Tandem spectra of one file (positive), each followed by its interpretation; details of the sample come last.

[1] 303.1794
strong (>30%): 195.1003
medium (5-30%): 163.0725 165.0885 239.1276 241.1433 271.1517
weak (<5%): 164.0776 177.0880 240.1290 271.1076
Ion formula probably C11H23N6O4+. Class: Triazines. Confidence 0.81. It comes off at 1.9 min.
Peaks: 163.0725: C6H7N6+; 165.0885: C6H9N6+; 195.1003: C9H13N3O2+•; 271.1517: C10H19N6O3+

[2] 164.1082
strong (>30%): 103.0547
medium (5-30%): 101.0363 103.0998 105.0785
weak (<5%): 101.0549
Ion formula probably C10H14NO+. Confidence 0.71. It comes off at 2.2 min.
Peaks: 103.0547: C8H7+

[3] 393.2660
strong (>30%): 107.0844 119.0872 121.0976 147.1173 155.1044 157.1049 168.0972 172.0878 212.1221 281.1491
Ion formula probably C23H37O5+. Some main peaks are unassigned, so the spectrum may be mixed. It comes off at 2.8 min.

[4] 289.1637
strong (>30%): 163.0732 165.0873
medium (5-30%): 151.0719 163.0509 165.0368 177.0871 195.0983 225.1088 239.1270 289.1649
C10H21N6O4+; most likely C10H20N6O4 as [M+H]+. No structure assigned. This scan alone may not settle the call. Confidence 0.72. It comes off at 1.8 min.
Chance of each structure for C10H20N6O4 [M+H]+: COCNc1nc(NCOC)nc(N(CO)COC)n1 0.24; COCN(CO)c1nc(N)nc(N(COC)COC)n1 0.16; something else 0.60
Peaks: 163.0509: C8H7N2O2+; 163.0732: C8H9N3O+•; 165.0873: C5H13N2O4+; 195.0983: C7H11N6O+; 225.1088: C8H13N6O2+

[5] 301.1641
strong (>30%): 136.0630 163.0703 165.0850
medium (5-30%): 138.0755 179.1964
C11H21N6O4+; most likely C11H20N6O4 as [M+H]+. No structure assigned. This scan alone may not settle the call. Confidence 0.87. It comes off at 2.1 min.
Chance of each structure: COCNc1nc(N(CO)COC)nc(N(CO)COC)n1 as [M+H-H2O]+ 0.15; COCNc1nc(NC(C)=O)nc(N(COC)COC)n1 as [M+H]+ 0.06; COCN(CO)c1nc(NCO)nc(N(COC)COC)n1 as [M+H-H2O]+ 0.05; COCNc1nc(N(C)COC)nc(N(C=O)COC)n1 as [M+H]+ 0.03; something else 0.71
Peaks: 136.0630: C7H8N2O+•; 138.0755: C4H12NO4+; 163.0703: C5H11N2O4+

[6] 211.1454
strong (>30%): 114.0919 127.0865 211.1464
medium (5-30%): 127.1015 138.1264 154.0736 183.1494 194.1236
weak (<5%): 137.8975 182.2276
Losses from the precursor: CO to 183.1494. Candidate ion formulas, none certain: C11H19N2O2+ 0.59. If right, neutral C11H18N2O2, [M+H]+. Assuming C11H19N2O2+: fragments: 183.1494 C10H19N2O+, 138.1264 C9H16N+, 127.0865 C6H11N2O+, 114.0919 C6H12NO+. It comes off at 1.9 min.

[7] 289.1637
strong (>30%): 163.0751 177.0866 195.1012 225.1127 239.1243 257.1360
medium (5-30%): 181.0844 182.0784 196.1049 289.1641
Ion formula probably C10H21N6O4+. Confidence 0.58. It comes off at 1.7 min.
Chance of each structure for C10H20N6O4 [M+H]+: COCN(CO)c1nc(N)nc(N(COC)COC)n1 0.38; something else 0.62
Peaks: 177.0866: C6H13N2O4+; 181.0844: C8H11N3O2+•; 182.0784: C7H10N4O2+•; 195.1012: C9H13N3O2+•; 239.1243: C9H15N6O2+; 257.1360: C9H17N6O3+; 289.1641: C10H21N6O4+ precursor

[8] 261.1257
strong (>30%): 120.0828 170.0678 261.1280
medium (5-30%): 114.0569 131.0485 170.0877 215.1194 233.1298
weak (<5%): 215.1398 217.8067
Losses from the precursor: CO to 233.1298. Candidate ion formulas, none certain: C11H21N2O3S+ 0.50. It comes off at 1.7 min.

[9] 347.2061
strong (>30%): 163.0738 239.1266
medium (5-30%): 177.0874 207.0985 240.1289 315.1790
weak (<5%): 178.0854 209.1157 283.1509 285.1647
Tentatively COCNc1nc(N(COC)COC)nc(N(COC)COC)n1 (C13H26N6O5, [M+H]+). Class: Triazines. Confidence 0.68. It comes off at 2.3 min.
Chance of each structure for C13H26N6O5 [M+H]+: COCNc1nc(N(COC)COC)nc(N(COC)COC)n1 0.68; something else 0.32
Peaks: 163.0738: C8H9N3O+•; 207.0985: C7H15N2O5+; 239.1266: C11H17N3O3+•; 315.1790: C12H23N6O4+

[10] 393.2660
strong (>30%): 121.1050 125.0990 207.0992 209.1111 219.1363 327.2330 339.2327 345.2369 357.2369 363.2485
Ion formula probably C23H37O5+. Some main peaks are unassigned, so the spectrum may be mixed. It comes off at 2.8 min.

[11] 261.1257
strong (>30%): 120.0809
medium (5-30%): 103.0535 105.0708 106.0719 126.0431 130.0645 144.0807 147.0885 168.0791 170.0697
[M+H]+ of C14H16N2O3, probably cyclo(Phe-4-Hyp), O=C1C(Cc2ccccc2)N=C(O)C2CC(O)CN12. Class: Carboxylic acids and derivatives. Confidence 0.77. It comes off at 1.7 min.
Chance of each structure for C14H16N2O3 [M+H]+: cyclo(Phe-4-Hyp), O=C1C(Cc2ccccc2)N=C(O)C2CC(O)CN12 0.77; cyclo(-L-Phe-D-6-Hyp), O=C1C(Cc2ccccc2)N=C(O)C2(O)CCCN12 0.05; something else 0.18
Peaks: 103.0535: C8H7+; 105.0708: C8H9+; 120.0809: C8H10N+ phenylalanine immonium; 126.0431: C5H6N2O2+•; 130.0645: C9H8N+; 144.0807: C10H10N+

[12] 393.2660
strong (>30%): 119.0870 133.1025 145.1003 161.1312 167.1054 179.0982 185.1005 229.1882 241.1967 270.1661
Ion formula probably C23H37O5+. Some main peaks are unassigned, so the spectrum may be mixed. It comes off at 2.8 min.

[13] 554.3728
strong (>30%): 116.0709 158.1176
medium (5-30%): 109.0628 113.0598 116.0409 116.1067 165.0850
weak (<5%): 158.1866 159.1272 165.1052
Ion formula probably C30H52NO8+. This scan alone may not settle the call. Confidence 0.85. It comes off at 2.9 min.
Peaks: 113.0598: C6H9O2+; 116.0709: C5H10NO2+; 116.1067: C6H14NO+; 158.1176: C8H16NO2+

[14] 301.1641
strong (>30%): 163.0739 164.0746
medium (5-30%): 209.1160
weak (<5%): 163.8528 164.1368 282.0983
C11H21N6O4+; most likely C11H20N6O4 as [M+H]+. No structure assigned. Confidence 0.85. It comes off at 2.1 min.
Chance of each structure: COCNc1nc(N(CO)COC)nc(N(CO)COC)n1 as [M+H-H2O]+ 0.18; COCNc1nc(NC(C)=O)nc(N(COC)COC)n1 as [M+H]+ 0.07; COCN(CO)c1nc(NCO)nc(N(COC)COC)n1 as [M+H-H2O]+ 0.06; COCNc1nc(N(C)COC)nc(N(C=O)COC)n1 as [M+H]+ 0.04; something else 0.65
Peaks: 209.1160: C10H15N3O2+•

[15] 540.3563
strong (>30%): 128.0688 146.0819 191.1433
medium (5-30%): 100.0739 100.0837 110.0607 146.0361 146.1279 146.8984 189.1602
By mass alone: 146.1279 C6H16N3O+, 110.0607 C6H8NO+. It comes off at 3.1 min.

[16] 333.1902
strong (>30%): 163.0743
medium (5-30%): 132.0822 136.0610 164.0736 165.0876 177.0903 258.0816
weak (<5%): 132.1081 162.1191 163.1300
C12H25N6O5+; most likely C12H24N6O5 as [M+H]+. No structure assigned. This scan alone may not settle the call. Confidence 0.91. It comes off at 2.1 min.
Chance of each structure for C12H24N6O5 [M+H]+: COCN(COC)c1nc(NCO)nc(N(COC)COC)n1 0.42; COCNc1nc(N(CO)COC)nc(N(COC)COC)n1 0.27; something else 0.31

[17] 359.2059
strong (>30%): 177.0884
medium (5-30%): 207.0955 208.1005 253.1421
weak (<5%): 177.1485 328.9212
Composition C14H27N6O5+; not identified further. Class: Organonitrogen compounds. This scan alone may not settle the call. Confidence 0.94. It comes off at 2.8 min.
Chance of each structure for C14H28N6O6 [M+H-H2O]+: COCN(CO)c1nc(N(COC)COC)nc(N(COC)COC)n1 0.30; something else 0.70
Peaks: 177.0884: C7H9N6+

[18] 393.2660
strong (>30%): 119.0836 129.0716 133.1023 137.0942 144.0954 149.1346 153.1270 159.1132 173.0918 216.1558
Unassigned. It comes off at 2.8 min.

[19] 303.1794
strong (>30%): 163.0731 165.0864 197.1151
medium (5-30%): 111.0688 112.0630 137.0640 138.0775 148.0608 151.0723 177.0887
Ion formula probably C11H23N6O4+. This scan alone may not settle the call. Confidence 0.89. It comes off at 1.9 min.
Peaks: 138.0775: C5H8N5+; 163.0731: C6H7N6+; 165.0864: C5H13N2O4+; 177.0887: C9H11N3O+•; 197.1151: C7H13N6O+

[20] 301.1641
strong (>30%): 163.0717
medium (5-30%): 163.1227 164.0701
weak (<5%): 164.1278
C11H21N6O4+; most likely C11H20N6O4 as [M+H]+. No structure assigned. This scan alone may not settle the call. Confidence 0.88. It comes off at 2.1 min.
Chance of each structure: COCNc1nc(N(CO)COC)nc(N(CO)COC)n1 as [M+H-H2O]+ 0.15; COCNc1nc(NC(C)=O)nc(N(COC)COC)n1 as [M+H]+ 0.06; COCN(CO)c1nc(NCO)nc(N(COC)COC)n1 as [M+H-H2O]+ 0.05; COCNc1nc(N(C)COC)nc(N(C=O)COC)n1 as [M+H]+ 0.03; something else 0.71

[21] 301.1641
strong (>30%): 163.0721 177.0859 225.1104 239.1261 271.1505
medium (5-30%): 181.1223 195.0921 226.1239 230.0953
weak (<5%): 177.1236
C11H21N6O4+; most likely C11H20N6O4 as [M+H]+. No structure assigned. This scan alone may not settle the call. Confidence 0.77. It comes off at 2.1 min.
Peaks: 177.0859: C6H13N2O4+; 177.1236: C7H17N2O3+; 271.1505: C10H19N6O3+

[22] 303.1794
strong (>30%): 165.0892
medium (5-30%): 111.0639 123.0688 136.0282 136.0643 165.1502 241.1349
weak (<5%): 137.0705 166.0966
Ion formula probably C11H23N6O4+. Confidence 0.66. It comes off at 2.0 min.

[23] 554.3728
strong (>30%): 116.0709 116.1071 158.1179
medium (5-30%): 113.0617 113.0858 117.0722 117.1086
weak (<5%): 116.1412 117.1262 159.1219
Composition C30H52NO8+; not identified further. Class: Organooxygen compounds. This scan alone may not settle the call. Confidence 0.96. It comes off at 3.0 min.
Peaks: 116.0709: C5H10NO2+; 116.1071: C6H14NO+; 117.1262: C7H17O+; 158.1179: C8H16NO2+

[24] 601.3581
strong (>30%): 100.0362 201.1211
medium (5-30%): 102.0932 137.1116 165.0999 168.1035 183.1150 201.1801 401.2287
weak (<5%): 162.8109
[M+H]+ of C27H48N6O9; a weak lead is deferrioxamine E, O=C1CCC(O)=NCCCCCN(O)C(=O)CCC(O)=NCCCCCN(O)C(=O)CCC(O)=NCCCCCN1O or something close to it. Class: Macrolactams. This scan alone may not settle the call. Confidence 0.67. It comes off at 2.0 min.
Chance of each structure for C27H48N6O9 [M+H]+: deferrioxamine E, O=C1CCC(O)=NCCCCCN(O)C(=O)CCC(O)=NCCCCCN(O)C(=O)CCC(O)=NCCCCCN1O 0.31; O=C1CCC(=O)N(O)CCCCCNC(=O)CCC(=O)N(O)CCCCCNC(=O)CC(O)C(=O)NCCCCCN1 (in silico) 0.04; something else 0.65

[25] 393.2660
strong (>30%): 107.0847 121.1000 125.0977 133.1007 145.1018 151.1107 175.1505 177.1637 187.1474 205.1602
Ion formula probably C23H37O5+. Confidence 0.63. It comes off at 2.8 min.
Peaks: 107.0847: C8H11+; 121.1000: C9H13+; 133.1007: C10H13+; 145.1018: C11H13+; 151.1107: C10H15O+; 177.1637: C13H21+; 187.1474: C14H19+

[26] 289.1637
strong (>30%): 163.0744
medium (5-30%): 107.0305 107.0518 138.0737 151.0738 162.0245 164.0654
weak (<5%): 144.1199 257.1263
C10H21N6O4+; most likely C10H20N6O4 as [M+H]+. No structure assigned. Class: Organooxygen compounds. This scan alone may not settle the call. Confidence 0.73. It comes off at 1.8 min.
Chance of each structure for C10H20N6O4 [M+H]+: COCNc1nc(NCOC)nc(N(CO)COC)n1 0.24; COCN(CO)c1nc(N)nc(N(COC)COC)n1 0.16; something else 0.60
Peaks: 151.0738: C7H9N3O+•; 163.0744: C8H9N3O+•; 164.0654: C4H10N3O4+

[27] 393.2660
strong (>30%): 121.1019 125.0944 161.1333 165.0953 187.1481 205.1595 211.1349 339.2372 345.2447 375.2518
Ion formula probably C23H37O5+. It comes off at 2.7 min.

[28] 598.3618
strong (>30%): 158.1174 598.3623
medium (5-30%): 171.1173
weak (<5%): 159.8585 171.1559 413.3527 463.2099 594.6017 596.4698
Ion formula probably C31H52NO10+. Confidence 0.57. It comes off at 2.2 min.
Chance of each structure for C31H51NO10 [M+H]+: CCC1OC(=O)CC(O)C(C)C(OC2OC(C)CC(N(C)C)C2O)C(CC(=O)O)CC(C)C(=O)C=CC2(C)OC2C1C 0.20; CCC1OC(=O)CC(O)C(C)C(OC2OC(C)CC(N(C)C)C2O)C(CC=O)CC(C)C(=O)C=CC2(C)OC2C1CO 0.05; something else 0.75
Peaks: 158.1174: C8H16NO2+; 171.1173: C13H15+; 598.3623: C31H52NO10+ precursor

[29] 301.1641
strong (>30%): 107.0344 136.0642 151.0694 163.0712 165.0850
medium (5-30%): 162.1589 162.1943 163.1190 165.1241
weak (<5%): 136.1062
C11H21N6O4+; most likely C11H20N6O4 as [M+H]+. No structure assigned. This scan alone may not settle the call. Confidence 0.88. It comes off at 2.1 min.
Chance of each structure: COCNc1nc(N(CO)COC)nc(N(CO)COC)n1 as [M+H-H2O]+ 0.15; COCNc1nc(NC(C)=O)nc(N(COC)COC)n1 as [M+H]+ 0.06; COCN(CO)c1nc(NCO)nc(N(COC)COC)n1 as [M+H-H2O]+ 0.05; COCNc1nc(N(C)COC)nc(N(C=O)COC)n1 as [M+H]+ 0.03; something else 0.71
Peaks: 163.1190: C5H15N4O2+; 165.1241: C6H17N2O3+

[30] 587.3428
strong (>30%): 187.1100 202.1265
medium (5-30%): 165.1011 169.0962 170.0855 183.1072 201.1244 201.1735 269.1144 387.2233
[M+H]+ of C26H46N6O9, probably desmethylenylnocardamine, O=C1CCC(=O)N(O)CCCCCNC(=O)CCC(=O)N(O)CCCCNC(=O)CCC(=O)N(O)CCCCCN1. Class: Macrolactams. Confidence 0.84. It comes off at 1.9 min.
Chance of each structure for C26H46N6O9 [M+H]+: desmethylenylnocardamine, O=C1CCC(=O)N(O)CCCCCNC(=O)CCC(=O)N(O)CCCCNC(=O)CCC(=O)N(O)CCCCCN1 0.84; something else 0.16
Peaks: 165.1011: C9H13N2O+; 169.0962: C8H13N2O2+; 183.1072: C4H15N4O4+; 201.1244: C9H17N2O3+; 387.2233: C17H31N4O6+

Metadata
Organism or sample type: Salinispora mooreana
Instrument: 6520 Quadrupole Time-of-Flight LC/MS
Sample: strain: CNY_646; time: day 12; medium: A1 medium; extract: ethyl acetate; setting: isolation site: Red sea
Dataset: Salinispora chemotyping project
Keywords: salinispora
